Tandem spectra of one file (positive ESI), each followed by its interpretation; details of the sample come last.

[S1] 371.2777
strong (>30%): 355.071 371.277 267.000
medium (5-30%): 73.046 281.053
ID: Likely siloxane background ion. Confidence 0.95. RT = 9.2 min

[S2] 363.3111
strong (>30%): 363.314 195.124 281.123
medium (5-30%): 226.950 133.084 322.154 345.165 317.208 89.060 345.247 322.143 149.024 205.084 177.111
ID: C20H43O5+; most likely C20H42O5 as [M+H]+. No structure assigned. RT = 9.2 min

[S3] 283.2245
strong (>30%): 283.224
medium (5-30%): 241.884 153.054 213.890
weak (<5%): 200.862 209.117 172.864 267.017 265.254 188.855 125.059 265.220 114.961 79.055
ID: Fragments with one fitting formula: 79.055 C6H7+. No confident formula. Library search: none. RT = 9.2 min

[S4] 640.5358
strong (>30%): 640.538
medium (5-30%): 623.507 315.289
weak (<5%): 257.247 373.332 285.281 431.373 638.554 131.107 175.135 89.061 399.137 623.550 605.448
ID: Precursor loses NH3 to 623.507. Fragments with one fitting formula: 131.107 C7H15O2+, 89.061 C4H9O2+. No confident formula. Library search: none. RT = 9.2 min

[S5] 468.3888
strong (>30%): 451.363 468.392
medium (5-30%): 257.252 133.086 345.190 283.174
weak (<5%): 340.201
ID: Precursor loses NH3 to 451.363. Best ion formula, uncertain: C24H54NO7+. The call may need more than this one scan. Confidence 0.75. RT = 9.1 min

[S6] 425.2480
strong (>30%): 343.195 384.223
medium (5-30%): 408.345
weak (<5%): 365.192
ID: Formula candidates: C18H37N2O9+ (68% of fragment height). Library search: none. RT = 9.2 min

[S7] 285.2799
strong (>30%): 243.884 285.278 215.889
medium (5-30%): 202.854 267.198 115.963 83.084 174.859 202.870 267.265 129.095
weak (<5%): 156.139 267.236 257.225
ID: Best ion formula, uncertain: C18H37O2+. RT = 9.2 min

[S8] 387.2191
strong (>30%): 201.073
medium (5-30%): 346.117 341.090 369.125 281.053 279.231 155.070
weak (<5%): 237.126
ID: Formula candidates: C20H35O5S+ (57% of fragment height). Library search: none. RT = 9.2 min

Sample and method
Species: Escherichia coli
MS platform: TripleTOF 6600
Sample metadata: time: 24 h (stationary phase); strain: W3110
Study: Multi-omics of E coli W3110 microbeMASST submission
